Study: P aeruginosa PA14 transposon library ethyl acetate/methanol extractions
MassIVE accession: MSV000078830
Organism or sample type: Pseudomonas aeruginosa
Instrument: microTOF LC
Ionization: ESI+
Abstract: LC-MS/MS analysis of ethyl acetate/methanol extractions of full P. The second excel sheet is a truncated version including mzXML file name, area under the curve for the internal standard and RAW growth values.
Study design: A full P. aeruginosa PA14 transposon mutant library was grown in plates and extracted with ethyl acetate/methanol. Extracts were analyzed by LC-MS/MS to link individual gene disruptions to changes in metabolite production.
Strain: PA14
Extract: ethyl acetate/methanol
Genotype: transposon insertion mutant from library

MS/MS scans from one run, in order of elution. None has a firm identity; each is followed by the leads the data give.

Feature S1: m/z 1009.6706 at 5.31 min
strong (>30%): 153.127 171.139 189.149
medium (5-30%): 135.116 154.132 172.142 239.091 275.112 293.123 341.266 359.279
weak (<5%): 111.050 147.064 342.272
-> Tentatively Rha-C10-C10, CCCCCCCC(CC(=O)O)OC(=O)CC(CCCCCCC)OC1OC(C)C(O)C(O)C1O or a related isomer (C26H48O9, [2M+H]+). Likely class: Fatty Acyls. This ion alone may not settle the call.
Annotated peaks: 359.279: C20H39O5+; 341.266: C20H37O4+; 293.123: C12H21O8+; 275.112: C12H19O7+; 239.091: C12H15O5+; 189.149: C10H21O3+; 171.139: C10H19O2+; 153.127: C10H17O+; 147.064: C6H11O4+; 135.116: C10H15+

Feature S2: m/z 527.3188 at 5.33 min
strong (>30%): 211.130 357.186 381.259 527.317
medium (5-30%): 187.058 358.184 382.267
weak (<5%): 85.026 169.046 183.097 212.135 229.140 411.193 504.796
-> [M+Na]+ of C26H48O9; probably Rha-C10-C10, CCCCCCCC(CC(=O)O)OC(=O)CC(CCCCCCC)OC1OC(C)C(O)C(O)C1O or a near isomer. Likely class: Fatty Acyls.
Chance of each structure for C26H48O9 [M+Na]+: Rha-C10-C10, CCCCCCCC(CC(=O)O)OC(=O)CC(CCCCCCC)OC1OC(C)C(O)C(O)C1O (0.78); something else (0.22)
Annotated peaks: 527.317: C26H48NaO9+ (precursor); 381.259: C20H38NaO5+; 357.186: C16H30NaO7+; 229.140: C10H22NaO4+; 211.130: C10H20NaO3+; 187.058: C6H12NaO5+; 183.097: C8H16NaO3+; 169.046: C6H10NaO4+; 85.026: C2H6NaO2+

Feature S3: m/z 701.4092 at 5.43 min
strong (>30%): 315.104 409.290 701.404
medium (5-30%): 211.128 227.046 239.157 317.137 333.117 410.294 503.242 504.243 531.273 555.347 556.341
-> Tentatively CCCCCCCCCC(CC(=O)O)OC(=O)CC(CCCCCCC)OC1OC(C)C(O)C(O)C1OC1OC(C)C(O)C(O)C1O or a related isomer (C34H62O13, [M+Na]+).
Chance of each structure for C34H62O13 [M+Na]+: CCCCCCCCCC(CC(=O)O)OC(=O)CC(CCCCCCC)OC1OC(C)C(O)C(O)C1OC1OC(C)C(O)C(O)C1O (0.38); something else (0.62)
Annotated peaks: 701.404: C34H62NaO13+ (precursor); 555.347: C28H52NaO9+; 531.273: C24H44NaO11+; 503.242: C22H40NaO11+; 211.128: C10H20NaO3+

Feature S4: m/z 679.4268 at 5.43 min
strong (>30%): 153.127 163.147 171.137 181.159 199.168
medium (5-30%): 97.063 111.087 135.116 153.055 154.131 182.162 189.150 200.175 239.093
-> Tentatively CCCCCCCCCC(CC(=O)OC(CCCCCCC)CC(=O)O)OC1OC(C)C(O)C(O)C1OC1OC(C)C(O)C(O)C1O or a related isomer (C34H62O13, [M+H]+). Likely class: Fatty Acyls.
Chance of each structure for C34H62O13 [M+H]+: CCCCCCCCCC(CC(=O)OC(CCCCCCC)CC(=O)O)OC1OC(C)C(O)C(O)C1OC1OC(C)C(O)C(O)C1O (0.17); CCCCCCCCCC(CC(=O)O)OC(=O)CC(CCCCCCC)OC1OC(C)C(O)C(O)C1OC1OC(C)C(O)C(O)C1O (0.14); something else (0.69)
Annotated peaks: 239.093: C12H15O5+; 199.168: C12H23O2+; 189.150: C10H21O3+; 181.159: C12H21O+; 171.137: C10H19O2+; 163.147: C12H19+; 153.127: C10H17O+; 153.055: C8H9O3+; 135.116: C10H15+; 97.063: C6H9O+

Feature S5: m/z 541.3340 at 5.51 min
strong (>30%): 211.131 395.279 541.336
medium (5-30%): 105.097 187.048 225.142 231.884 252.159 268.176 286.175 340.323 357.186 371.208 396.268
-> Ion C27H50NaO9+, likely [M+Na]+ of C27H50O9; structure open. A better scan would help confirm this.
Chance of each structure for C27H50O9 [M+Na]+: CCCCCCCCC(CC(=O)OC(CCCCCCC)CC(=O)O)OC1OC(C)C(O)C(O)C1O (0.06); CCCCCCCCC(CC(=O)O)OC(=O)CC(CCCCCCC)OC1OC(C)C(O)C(O)C1O (in silico) (0.05); something else (0.89)
Annotated peaks: 541.336: C27H50NaO9+ (precursor); 357.186: C16H30NaO7+

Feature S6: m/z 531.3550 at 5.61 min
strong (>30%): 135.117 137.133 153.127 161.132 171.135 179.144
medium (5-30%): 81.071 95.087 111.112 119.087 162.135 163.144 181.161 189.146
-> The ion is C28H51O9+.
Annotated peaks: 179.144: C12H19O+; 161.132: C12H17+; 153.127: C10H17O+; 137.133: C10H17+; 135.117: C10H15+; 119.087: C9H11+; 95.087: C7H11+; 81.071: C6H9+

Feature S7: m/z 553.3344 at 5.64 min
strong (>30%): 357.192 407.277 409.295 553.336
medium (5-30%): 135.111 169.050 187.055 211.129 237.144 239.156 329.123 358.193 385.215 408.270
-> Ion C28H50NaO9+, likely [M+Na]+ of C28H50O9; structure open. Likely class: Fatty Acyls. A better scan would help confirm this.
Chance of each structure for C28H50O9 [M+Na]+: CCCCCCC=CCC(CC(=O)OC(CCCCCCC)CC(=O)O)OC1OC(C)C(O)C(O)C1O (0.11); CCCCCCCC=CC(CC(=O)O)OC(=O)CC(CCCCCCC)OC1OC(C)C(O)C(O)C1O (in silico) (0.10); something else (0.79)
Annotated peaks: 553.336: C28H50NaO9+ (precursor); 407.277: C22H40NaO5+; 237.144: C12H22NaO3+; 211.129: C10H20NaO3+; 169.050: C8H9O4+

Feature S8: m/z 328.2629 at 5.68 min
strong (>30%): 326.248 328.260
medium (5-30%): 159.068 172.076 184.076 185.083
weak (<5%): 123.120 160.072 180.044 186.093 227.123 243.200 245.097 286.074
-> The ion is C22H34NO+.

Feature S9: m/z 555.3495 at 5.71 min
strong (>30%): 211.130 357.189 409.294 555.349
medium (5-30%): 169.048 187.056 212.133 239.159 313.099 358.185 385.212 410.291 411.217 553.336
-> Ion C28H52NaO9+, likely [M+Na]+ of C28H52O9; structure open. A better scan would help confirm this.
Chance of each structure for C28H52O9 [M+Na]+: CCCCCCCCCC(CC(=O)O)OC(=O)CC(CCCCCCC)OC1OC(C)C(O)C(O)C1O (0.34); CCCCCCCCCC(CC(=O)OC(CCCCCCC)CC(=O)O)OC1OC(C)C(O)C(O)C1O (0.11); something else (0.55)
Annotated peaks: 555.349: C28H52NaO9+ (precursor); 239.159: C12H24NaO3+; 211.130: C10H20NaO3+

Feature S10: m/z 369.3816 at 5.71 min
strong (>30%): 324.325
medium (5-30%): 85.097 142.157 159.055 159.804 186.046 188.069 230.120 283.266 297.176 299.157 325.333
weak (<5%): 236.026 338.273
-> Tentatively Stearamidopropyl dimethylamine, CCCCCCCCCCCCCCCCCC(=O)NCCCN(C)C or a related isomer (C23H48N2O, [M+H]+). A better scan would help confirm this.
Chance of each structure for C23H48N2O [M+H]+: Stearamidopropyl dimethylamine, CCCCCCCCCCCCCCCCCC(=O)NCCCN(C)C (0.56); N-[3-(dimethylamino)propyl]-16-methylheptadecanamide, CC(C)CCCCCCCCCCCCCCC(=O)NCCCN(C)C (0.04); something else (0.40)
Annotated peaks: 324.325: C21H42NO+; 142.157: C9H20N+

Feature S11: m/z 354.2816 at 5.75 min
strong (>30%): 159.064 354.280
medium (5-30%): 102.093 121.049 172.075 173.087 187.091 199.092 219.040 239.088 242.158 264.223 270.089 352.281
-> Tentative composition C24H36NO+. A better scan would help confirm this.

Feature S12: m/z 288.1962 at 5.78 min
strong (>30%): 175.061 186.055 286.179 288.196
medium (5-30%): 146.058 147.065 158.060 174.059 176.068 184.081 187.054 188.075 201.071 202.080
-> Tentative composition C18H26NO2+. A better scan would help confirm this.

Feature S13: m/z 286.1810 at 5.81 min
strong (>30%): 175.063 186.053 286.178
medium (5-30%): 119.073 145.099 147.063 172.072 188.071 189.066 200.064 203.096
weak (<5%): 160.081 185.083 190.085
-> Tentative composition C18H24NO2+.
Chance of each structure for C18H23NO2 [M+H]+: 1-hydroxy-2-(non-1-en-1-yl)quinolin-4-one, CCCCCCCC=Cc1cc(=O)c2ccccc2n1O (0.22); something else (0.78)
Annotated peaks: 286.178: C18H24NO2+ (precursor); 190.085: C11H12NO2+; 188.071: C11H10NO2+; 186.053: C11H8NO2+

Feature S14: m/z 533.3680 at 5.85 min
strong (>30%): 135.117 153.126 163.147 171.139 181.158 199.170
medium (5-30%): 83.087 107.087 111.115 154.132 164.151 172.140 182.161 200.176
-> Tentatively CCCCCCCCCC(CC(=O)OC(CCCCCCC)CC(=O)O)OC1OC(C)C(O)C(O)C1O or a related isomer (C28H52O9, [M+H]+).
Chance of each structure for C28H52O9 [M+H]+: CCCCCCCCCC(CC(=O)OC(CCCCCCC)CC(=O)O)OC1OC(C)C(O)C(O)C1O (0.26); CCCCCCCCCC(CC(=O)O)OC(=O)CC(CCCCCCC)OC1OC(C)C(O)C(O)C1O (0.18); something else (0.56)
Annotated peaks: 199.170: C12H23O2+; 181.158: C12H21O+; 171.139: C10H19O2+; 163.147: C12H19+; 153.126: C10H17O+; 135.117: C10H15+; 111.115: C8H15+; 107.087: C8H11+; 83.087: C6H11+

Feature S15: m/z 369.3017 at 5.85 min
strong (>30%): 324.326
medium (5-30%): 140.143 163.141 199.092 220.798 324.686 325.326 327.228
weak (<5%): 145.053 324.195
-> Tentative composition C22H41O4+. This ion alone may not settle the call. Some main peaks are unassigned, so the spectrum may be mixed.
